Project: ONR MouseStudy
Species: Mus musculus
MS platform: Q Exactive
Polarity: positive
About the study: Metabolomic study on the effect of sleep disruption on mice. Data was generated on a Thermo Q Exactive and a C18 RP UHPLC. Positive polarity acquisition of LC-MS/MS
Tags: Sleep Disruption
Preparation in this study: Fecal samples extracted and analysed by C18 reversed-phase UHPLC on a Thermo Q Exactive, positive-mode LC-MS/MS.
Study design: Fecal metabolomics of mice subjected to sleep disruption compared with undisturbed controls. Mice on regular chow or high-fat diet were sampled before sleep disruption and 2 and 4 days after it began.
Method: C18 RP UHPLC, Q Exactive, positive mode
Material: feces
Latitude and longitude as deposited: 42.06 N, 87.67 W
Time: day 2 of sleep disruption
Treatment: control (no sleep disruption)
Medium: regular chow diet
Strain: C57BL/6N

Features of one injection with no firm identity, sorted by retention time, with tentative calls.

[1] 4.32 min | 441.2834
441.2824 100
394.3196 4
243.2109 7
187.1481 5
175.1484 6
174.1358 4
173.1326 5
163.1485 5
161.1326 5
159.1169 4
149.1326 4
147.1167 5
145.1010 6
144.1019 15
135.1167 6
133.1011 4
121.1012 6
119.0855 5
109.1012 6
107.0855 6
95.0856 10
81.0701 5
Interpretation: By mass alone: 173.1326 C13H17+, 163.1485 C12H19+, 161.1326 C12H17+, 159.1169 C12H15+, 149.1326 C11H17+, 147.1167 C11H15+, 145.1010 C11H13+, 135.1167 C10H15+, 133.1011 C10H13+, 119.0855 C9H11+, 109.1012 C8H13+, 107.0855 C8H11+, 95.0856 C7H11+, 81.0701 C6H9+.

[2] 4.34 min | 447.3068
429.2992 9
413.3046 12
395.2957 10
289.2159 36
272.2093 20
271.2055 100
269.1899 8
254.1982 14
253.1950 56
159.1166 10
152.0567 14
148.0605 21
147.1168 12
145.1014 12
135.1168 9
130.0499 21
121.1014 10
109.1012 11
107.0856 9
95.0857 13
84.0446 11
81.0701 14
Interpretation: C27H43O5+; most likely C27H42O5 as [M+H]+. No structure assigned. Likely class: Steroids and steroid derivatives. (p = 0.86).
Peaks: 81.0701 = C6H9+ | 95.0857 = C7H11+ | 107.0856 = C8H11+ | 109.1012 = C8H13+ | 135.1168 = C10H15+ | 145.1014 = C11H13+ | 147.1168 = C11H15+ | 159.1166 = C12H15+ | 253.1950 = C19H25+ (C8H18O5 lost) | 269.1899 = C19H25O+ (C8H18O4 lost) | 271.2055 = C19H27O+ (C8H16O4 lost) | 289.2159 = C19H29O2+ (C8H14O3 lost) | 429.2992 = C27H41O4+ (H2O lost)

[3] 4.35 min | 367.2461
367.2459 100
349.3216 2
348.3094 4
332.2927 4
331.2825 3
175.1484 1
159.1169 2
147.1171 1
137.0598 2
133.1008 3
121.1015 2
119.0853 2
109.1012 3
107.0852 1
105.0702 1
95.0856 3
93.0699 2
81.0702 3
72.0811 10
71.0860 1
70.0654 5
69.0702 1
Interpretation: By mass alone: 159.1169 C12H15+, 147.1171 C11H15+, 133.1008 C10H13+, 119.0853 C9H11+, 109.1012 C8H13+, 107.0852 C8H11+, 105.0702 C8H9+, 95.0856 C7H11+, 93.0699 C7H9+, 81.0702 C6H9+, 72.0811 C4H10N+, 71.0860 C5H11+, 70.0654 C4H8N+, 69.0702 C5H9+. Commonly read as 70.0654 (proline immonium), though other structures fit.

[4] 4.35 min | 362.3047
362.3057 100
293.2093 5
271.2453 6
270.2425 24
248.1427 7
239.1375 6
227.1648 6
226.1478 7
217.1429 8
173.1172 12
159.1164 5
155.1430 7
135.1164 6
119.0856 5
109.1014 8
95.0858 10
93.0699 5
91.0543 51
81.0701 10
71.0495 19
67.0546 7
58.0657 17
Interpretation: Best ion formula, uncertain: C23H40NO2+. (p = 0.83).
Peaks: 58.0657 = C3H8N+ | 67.0546 = C5H7+ | 71.0495 = C4H7O+ | 81.0701 = C6H9+ | 91.0543 = C7H7+ | 93.0699 = C7H9+ | 95.0858 = C7H11+ | 109.1014 = C8H13+ | 119.0856 = C9H11+ | 135.1164 = C10H15+ | 155.1430 = C10H19O+ | 159.1164 = C12H15+ | 270.2425 = C16H32NO2+ (C7H8 lost) | 362.3057 = C23H40NO2+ (precursor)

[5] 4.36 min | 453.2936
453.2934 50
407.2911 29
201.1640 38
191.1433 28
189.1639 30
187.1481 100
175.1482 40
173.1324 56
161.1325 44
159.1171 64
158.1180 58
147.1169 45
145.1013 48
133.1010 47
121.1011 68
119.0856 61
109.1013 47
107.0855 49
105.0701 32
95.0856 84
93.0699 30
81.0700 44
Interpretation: Precursor loses CH2O2 to 407.2911. By mass alone: 173.1324 C13H17+, 161.1325 C12H17+, 159.1171 C12H15+, 147.1169 C11H15+, 145.1013 C11H13+, 133.1010 C10H13+, 119.0856 C9H11+, 109.1013 C8H13+, 107.0855 C8H11+, 105.0701 C8H9+, 95.0856 C7H11+, 93.0699 C7H9+, 81.0700 C6H9+. Ranked ion formulas (unconfirmed): C24H41N2O6+, score 0.49.

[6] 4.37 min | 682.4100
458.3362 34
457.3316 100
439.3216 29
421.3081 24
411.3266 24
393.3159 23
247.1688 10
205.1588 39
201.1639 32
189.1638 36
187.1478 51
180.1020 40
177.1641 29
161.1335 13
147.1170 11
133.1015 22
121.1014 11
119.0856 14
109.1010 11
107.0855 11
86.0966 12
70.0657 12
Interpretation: Best ion formula, uncertain: C36H60NO11+. This scan alone may not settle the call. (p = 0.82).
Peaks: 107.0855 = C8H11+ | 109.1010 = C8H13+ | 119.0856 = C9H11+ | 133.1015 = C10H13+ | 147.1170 = C11H15+ | 161.1335 = C12H17+ | 177.1641 = C13H21+ | 180.1020 = C10H14NO2+ | 187.1478 = C14H19+ | 189.1638 = C14H21+ | 201.1639 = C15H21+ | 205.1588 = C14H21O+ | 247.1688 = C16H23O2+ | 393.3159 = C28H41O+ | 411.3266 = C28H43O2+ | 439.3216 = C29H43O3+ | 457.3316 = C29H45O4+

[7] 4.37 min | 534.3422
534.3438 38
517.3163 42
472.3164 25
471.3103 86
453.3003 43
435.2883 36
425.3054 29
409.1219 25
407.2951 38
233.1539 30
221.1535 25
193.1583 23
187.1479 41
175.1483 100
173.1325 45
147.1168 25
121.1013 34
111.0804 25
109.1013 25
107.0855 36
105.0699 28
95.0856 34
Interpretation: C30H48NO7+; most likely C30H44O7 as [M+NH4]+. No structure assigned. (p = 0.74).
Peaks: 95.0856 = C7H11+ | 105.0699 = C8H9+ | 107.0855 = C8H11+ | 109.1013 = C8H13+ | 111.0804 = C7H11O+ | 147.1168 = C11H15+ | 173.1325 = C13H17+ | 175.1483 = C13H19+ | 187.1479 = C14H19+ | 193.1583 = C13H21O+ | 221.1535 = C14H21O2+ | 233.1539 = C15H21O2+ | 407.2951 = C28H39O2+ (C2H9NO5 lost) | 425.3054 = C28H41O3+ (C2H7NO4 lost) | 435.2883 = C29H39O3+ (CH9NO4 lost) | 453.3003 = C29H41O4+ (CH7NO3 lost) | 471.3103 = C29H43O5+ (CH5NO2 lost) | 517.3163 = C30H45O7+ (NH3 lost) | 534.3438 = C30H48NO7+ (precursor)

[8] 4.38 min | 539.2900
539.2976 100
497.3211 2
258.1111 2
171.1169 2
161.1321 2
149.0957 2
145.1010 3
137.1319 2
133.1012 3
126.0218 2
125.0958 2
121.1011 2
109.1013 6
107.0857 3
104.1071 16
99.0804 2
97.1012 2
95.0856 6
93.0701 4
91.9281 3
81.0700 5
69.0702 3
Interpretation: By mass alone: 171.1169 C13H15+, 145.1010 C11H13+, 133.1012 C10H13+, 109.1013 C8H13+, 107.0857 C8H11+, 104.1071 C5H14NO+, 97.1012 C7H13+, 95.0856 C7H11+, 93.0701 C7H9+, 81.0700 C6H9+, 69.0702 C5H9+. Commonly read as 104.1071 (choline), though other structures fit.

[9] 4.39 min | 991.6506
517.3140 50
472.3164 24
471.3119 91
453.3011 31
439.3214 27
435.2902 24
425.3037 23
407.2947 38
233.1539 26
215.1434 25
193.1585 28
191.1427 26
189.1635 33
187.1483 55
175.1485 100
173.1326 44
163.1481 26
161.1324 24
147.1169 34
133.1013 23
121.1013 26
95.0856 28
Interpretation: By mass alone: 173.1326 C13H17+, 163.1481 C12H19+, 161.1324 C12H17+, 147.1169 C11H15+, 133.1013 C10H13+, 95.0856 C7H11+.

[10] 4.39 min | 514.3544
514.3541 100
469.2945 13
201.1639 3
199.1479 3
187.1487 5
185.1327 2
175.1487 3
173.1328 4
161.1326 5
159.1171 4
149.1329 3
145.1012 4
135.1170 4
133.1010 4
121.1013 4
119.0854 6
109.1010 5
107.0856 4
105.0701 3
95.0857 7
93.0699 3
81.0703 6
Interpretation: Precursor loses C2H7N to 469.2945. By mass alone: 173.1328 C13H17+, 161.1326 C12H17+, 159.1171 C12H15+, 149.1329 C11H17+, 145.1012 C11H13+, 135.1170 C10H15+, 133.1010 C10H13+, 119.0854 C9H11+, 109.1010 C8H13+, 107.0856 C8H11+, 105.0701 C8H9+, 95.0857 C7H11+, 93.0699 C7H9+, 81.0703 C6H9+. Ranked ion formulas (unconfirmed): C28H52NO5S+, score 0.37; C31H48NO5+, score 0.22.

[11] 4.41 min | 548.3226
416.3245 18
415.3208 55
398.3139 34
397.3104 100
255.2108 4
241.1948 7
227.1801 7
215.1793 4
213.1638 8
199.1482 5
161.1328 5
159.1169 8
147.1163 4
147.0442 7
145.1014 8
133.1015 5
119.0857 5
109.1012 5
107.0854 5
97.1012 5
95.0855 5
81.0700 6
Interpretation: C27H50NO8S+; most likely C27H46O8S as [M+NH4]+. No structure assigned. Likely class: Steroids and steroid derivatives. (p = 0.90).
Peaks: 81.0700 = C6H9+ | 95.0855 = C7H11+ | 97.1012 = C7H13+ | 107.0854 = C8H11+ | 109.1012 = C8H13+ | 119.0857 = C9H11+ | 133.1015 = C10H13+ | 145.1014 = C11H13+ | 147.0442 = C9H7O2+ | 147.1163 = C11H15+ | 159.1169 = C12H15+ | 161.1328 = C12H17+ | 199.1482 = C15H19+ | 213.1638 = C16H21+ | 215.1793 = C16H23+ | 227.1801 = C17H23+ | 241.1948 = C18H25+ | 255.2108 = C19H27+ | 397.3104 = C24H45O2S+ (C3H5NO6 lost) | 415.3208 = C24H47O3S+ (C3H3NO5 lost)
Ranked candidates for C27H46O8S [M+NH4]+: CC(CCCC(C)C1CCC2C3C(O)CC4CC(OS(=O)(=O)O)CCC4(C)C3CC(O)C12C)C(=O)O (in silico) (0.10) | other (0.90)

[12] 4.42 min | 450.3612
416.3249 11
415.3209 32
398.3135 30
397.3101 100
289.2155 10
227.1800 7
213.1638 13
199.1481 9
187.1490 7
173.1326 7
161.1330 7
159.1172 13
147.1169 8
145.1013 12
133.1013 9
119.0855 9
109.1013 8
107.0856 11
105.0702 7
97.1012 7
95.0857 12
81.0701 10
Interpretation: C27H48NO4+; most likely C27H44O4 as [M+NH4]+. No structure assigned. Likely class: Steroids and steroid derivatives. (p = 0.90).
Peaks: 81.0701 = C6H9+ | 95.0857 = C7H11+ | 97.1012 = C7H13+ | 105.0702 = C8H9+ | 107.0856 = C8H11+ | 109.1013 = C8H13+ | 119.0855 = C9H11+ | 133.1013 = C10H13+ | 145.1013 = C11H13+ | 147.1169 = C11H15+ | 159.1172 = C12H15+ | 161.1330 = C12H17+ | 173.1326 = C13H17+ | 187.1490 = C14H19+ | 199.1481 = C15H19+ | 213.1638 = C16H21+ | 227.1800 = C17H23+ | 289.2155 = C19H29O2+ (C8H19NO2 lost) | 397.3101 = C27H41O2+ (2 H2O + NH3 lost) | 415.3209 = C27H43O3+ (H2O + NH3 lost)
Ranked candidates for C27H44O4 [M+NH4]+: 3beta,7alpha-Dihydroxy-5-cholestenoate, CC(CCCC(C)C1CCC2C3C(O)C=C4CC(O)CCC4(C)C3CCC12C)C(=O)O (0.17) | CC(CCCC(C)C1CCC2C3=CCC4CC(O)CCC4(C)C3CC(O)C21C)C(=O)O (in silico) (0.03) | other (0.80)

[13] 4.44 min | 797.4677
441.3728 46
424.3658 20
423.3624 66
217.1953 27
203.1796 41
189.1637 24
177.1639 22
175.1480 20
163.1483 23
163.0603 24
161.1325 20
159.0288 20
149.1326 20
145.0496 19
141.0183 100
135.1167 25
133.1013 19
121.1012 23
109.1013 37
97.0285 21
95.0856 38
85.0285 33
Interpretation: Tentatively Soyasaponin III, CC1(C)CC(O)C2(C)CCC3(C)C(=CCC4C5(C)CCC(OC6OC(C(=O)O)C(O)C(O)C6OC6OC(CO)C(O)C(O)C6O)C(C)(CO)C5CCC43C)C2C1 or a related isomer (C42H68O14, [M+H]+). (p = 0.52).
Peaks: 85.0285 = C4H5O2+ | 95.0856 = C7H11+ | 97.0285 = C5H5O2+ | 109.1013 = C8H13+ | 133.1013 = C10H13+ | 135.1167 = C10H15+ | 141.0183 = C6H5O4+ | 145.0496 = C6H9O4+ | 149.1326 = C11H17+ | 159.0288 = C6H7O5+ | 161.1325 = C12H17+ | 163.0603 = C6H11O5+ | 163.1483 = C12H19+ | 175.1480 = C13H19+ | 177.1639 = C13H21+ | 189.1637 = C14H21+ | 203.1796 = C15H23+ | 217.1953 = C16H25+ | 423.3624 = C30H47O+ | 441.3728 = C30H49O2+
Ranked candidates for C42H68O14 [M+H]+: Soyasaponin III, CC1(C)CC(O)C2(C)CCC3(C)C(=CCC4C5(C)CCC(OC6OC(C(=O)O)C(O)C(O)C6OC6OC(CO)C(O)C(O)C6O)C(C)(CO)C5CCC43C)C2C1 (0.29) | other (0.71)

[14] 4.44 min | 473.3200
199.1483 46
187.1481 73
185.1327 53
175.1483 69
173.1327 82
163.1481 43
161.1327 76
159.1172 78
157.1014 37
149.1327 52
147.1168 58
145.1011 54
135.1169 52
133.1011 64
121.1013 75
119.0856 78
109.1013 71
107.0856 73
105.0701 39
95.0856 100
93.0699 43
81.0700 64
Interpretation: [M+Na]+ of C27H46O5, probably trihydroxycholestanoic acid, CC(CCCC(C)C1CCC2C3C(O)CC4CC(O)CCC4(C)C3CC(O)C12C)C(=O)O. Another ion of the same compound would help confirm this. (p = 0.71).
Peaks: 81.0700 = C6H9+ | 93.0699 = C7H9+ | 95.0856 = C7H11+ | 105.0701 = C8H9+ | 107.0856 = C8H11+ | 109.1013 = C8H13+ | 119.0856 = C9H11+ | 133.1011 = C10H13+ | 135.1169 = C10H15+ | 145.1011 = C11H13+ | 147.1168 = C11H15+ | 149.1327 = C11H17+ | 157.1014 = C12H13+ | 159.1172 = C12H15+ | 161.1327 = C12H17+ | 163.1481 = C12H19+ | 173.1327 = C13H17+ | 175.1483 = C13H19+ | 185.1327 = C14H17+ | 187.1481 = C14H19+ | 199.1483 = C15H19+

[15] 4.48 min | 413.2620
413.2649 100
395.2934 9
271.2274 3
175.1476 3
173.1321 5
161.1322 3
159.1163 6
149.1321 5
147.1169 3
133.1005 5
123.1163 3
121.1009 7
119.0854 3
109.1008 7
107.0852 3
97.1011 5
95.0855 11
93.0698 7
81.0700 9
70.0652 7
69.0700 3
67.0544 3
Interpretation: By mass alone: 161.1322 C12H17+, 147.1169 C11H15+, 119.0854 C9H11+, 97.1011 C7H13+, 95.0855 C7H11+, 93.0698 C7H9+, 81.0700 C6H9+, 70.0652 C4H8N+, 69.0700 C5H9+, 67.0544 C5H7+. Commonly read as 70.0652 (proline immonium), though other structures fit.
